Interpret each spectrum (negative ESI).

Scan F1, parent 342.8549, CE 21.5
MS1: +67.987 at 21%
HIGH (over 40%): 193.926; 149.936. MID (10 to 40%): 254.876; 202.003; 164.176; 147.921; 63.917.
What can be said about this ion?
Reads as inorganic or metal-containing ion. This scan alone may not settle the call. Elutes at 16.1 min.

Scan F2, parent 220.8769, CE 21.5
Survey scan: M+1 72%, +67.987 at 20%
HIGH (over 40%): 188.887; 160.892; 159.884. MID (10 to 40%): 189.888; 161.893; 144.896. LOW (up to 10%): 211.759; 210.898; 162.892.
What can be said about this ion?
Reads as inorganic or metal-containing ion. Elutes at 16.2 min.

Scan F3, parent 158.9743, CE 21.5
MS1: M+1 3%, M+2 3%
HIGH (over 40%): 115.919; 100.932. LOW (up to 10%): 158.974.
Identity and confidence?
Reads as inorganic or metal-containing ion. Elutes at 16.2 min.

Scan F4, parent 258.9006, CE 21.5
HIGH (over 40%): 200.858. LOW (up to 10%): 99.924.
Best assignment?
Reads as inorganic or metal-containing ion. This scan alone may not settle the call. Elutes at 16.2 min.

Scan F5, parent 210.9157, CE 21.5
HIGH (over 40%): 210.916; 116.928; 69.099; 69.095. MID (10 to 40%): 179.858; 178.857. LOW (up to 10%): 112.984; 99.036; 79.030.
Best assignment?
Reads as inorganic or metal-containing ion. This scan alone may not settle the call. Elutes at 16.2 min.

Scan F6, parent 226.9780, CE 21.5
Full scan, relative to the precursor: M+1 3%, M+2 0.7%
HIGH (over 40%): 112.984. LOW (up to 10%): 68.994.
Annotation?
Reads as inorganic or metal-containing ion. This scan alone may not settle the call. Elutes at 16.1 min.

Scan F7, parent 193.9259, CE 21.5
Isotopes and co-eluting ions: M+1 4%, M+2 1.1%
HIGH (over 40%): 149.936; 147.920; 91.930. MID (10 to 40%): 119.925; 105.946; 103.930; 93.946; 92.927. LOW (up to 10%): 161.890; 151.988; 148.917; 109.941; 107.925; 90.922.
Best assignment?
Reads as inorganic or metal-containing ion. Elutes at 16.1 min.

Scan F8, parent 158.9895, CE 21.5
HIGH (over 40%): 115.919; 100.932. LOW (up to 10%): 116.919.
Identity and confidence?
Reads as inorganic or metal-containing ion. The spectrum may be mixed. Elutes at 16.2 min.

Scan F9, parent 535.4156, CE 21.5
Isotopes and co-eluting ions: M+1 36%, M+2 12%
HIGH (over 40%): 535.415 [precursor]. LOW (up to 10%): 491.424 [C35H55O-]; 232.288.
Annotation?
Ion formula C36H55O3-; adduct and structure open. This scan alone may not settle the call. Elutes at 16.2 min.

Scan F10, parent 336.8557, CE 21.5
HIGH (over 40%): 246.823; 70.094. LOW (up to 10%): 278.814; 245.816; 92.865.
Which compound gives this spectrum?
Reads as inorganic or metal-containing ion. This scan alone may not settle the call. Elutes at 16.2 min.

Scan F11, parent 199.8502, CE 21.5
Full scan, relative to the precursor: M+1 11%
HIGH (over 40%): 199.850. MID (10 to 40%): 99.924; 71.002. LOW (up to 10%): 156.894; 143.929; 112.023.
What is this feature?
Reads as inorganic or metal-containing ion. This scan alone may not settle the call. Elutes at 16.2 min.

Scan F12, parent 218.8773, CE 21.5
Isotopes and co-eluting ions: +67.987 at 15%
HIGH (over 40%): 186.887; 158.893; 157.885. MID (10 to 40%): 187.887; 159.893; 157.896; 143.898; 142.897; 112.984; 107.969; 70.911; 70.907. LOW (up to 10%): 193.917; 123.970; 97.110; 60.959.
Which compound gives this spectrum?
Reads as inorganic or metal-containing ion. Elutes at 16.1 min.

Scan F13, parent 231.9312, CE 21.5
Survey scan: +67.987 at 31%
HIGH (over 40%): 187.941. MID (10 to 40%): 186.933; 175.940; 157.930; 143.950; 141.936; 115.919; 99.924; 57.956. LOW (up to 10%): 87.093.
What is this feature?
Reads as inorganic or metal-containing ion. Elutes at 16.1 min.

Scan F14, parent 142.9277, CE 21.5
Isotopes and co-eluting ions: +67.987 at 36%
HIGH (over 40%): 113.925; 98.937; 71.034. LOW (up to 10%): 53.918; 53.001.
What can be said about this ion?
Reads as inorganic or metal-containing ion. This scan alone may not settle the call. Elutes at 16.2 min.

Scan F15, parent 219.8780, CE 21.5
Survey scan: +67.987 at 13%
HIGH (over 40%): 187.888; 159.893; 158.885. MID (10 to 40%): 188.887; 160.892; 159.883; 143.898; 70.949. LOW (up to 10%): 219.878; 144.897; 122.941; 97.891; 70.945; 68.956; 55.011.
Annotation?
Reads as inorganic or metal-containing ion. Elutes at 16.2 min.

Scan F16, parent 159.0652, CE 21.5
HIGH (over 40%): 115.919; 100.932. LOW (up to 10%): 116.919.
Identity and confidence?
Reads as inorganic or metal-containing ion. The spectrum may be mixed. Elutes at 16.2 min.

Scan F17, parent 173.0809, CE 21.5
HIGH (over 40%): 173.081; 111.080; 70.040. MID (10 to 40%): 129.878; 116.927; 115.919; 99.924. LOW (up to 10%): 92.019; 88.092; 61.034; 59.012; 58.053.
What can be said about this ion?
Reads as inorganic or metal-containing ion. This scan alone may not settle the call. Elutes at 16.2 min.

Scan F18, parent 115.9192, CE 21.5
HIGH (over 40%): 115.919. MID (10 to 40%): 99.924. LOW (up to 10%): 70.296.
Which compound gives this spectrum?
Reads as inorganic or metal-containing ion. This scan alone may not settle the call. Elutes at 16.2 min.

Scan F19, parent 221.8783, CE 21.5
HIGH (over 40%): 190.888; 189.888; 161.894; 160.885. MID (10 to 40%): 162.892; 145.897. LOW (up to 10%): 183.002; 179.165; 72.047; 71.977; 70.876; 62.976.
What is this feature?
Reads as inorganic or metal-containing ion. Elutes at 16.2 min.

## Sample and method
Organism or sample type: Solanum lycopersicum
Mass spectrometer: Thermo Q Exactive Plus Orbitrap
Study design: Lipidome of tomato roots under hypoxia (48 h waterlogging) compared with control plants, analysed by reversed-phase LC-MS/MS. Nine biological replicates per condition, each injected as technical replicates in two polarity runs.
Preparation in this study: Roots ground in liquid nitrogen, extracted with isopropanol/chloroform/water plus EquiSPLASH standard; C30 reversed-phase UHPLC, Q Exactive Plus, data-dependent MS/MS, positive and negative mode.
Strain: Moneymaker
Extract: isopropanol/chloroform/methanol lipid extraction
Method: C30 reversed phase, negative mode
Material: roots
Treatment: control (no waterlogging)
Project: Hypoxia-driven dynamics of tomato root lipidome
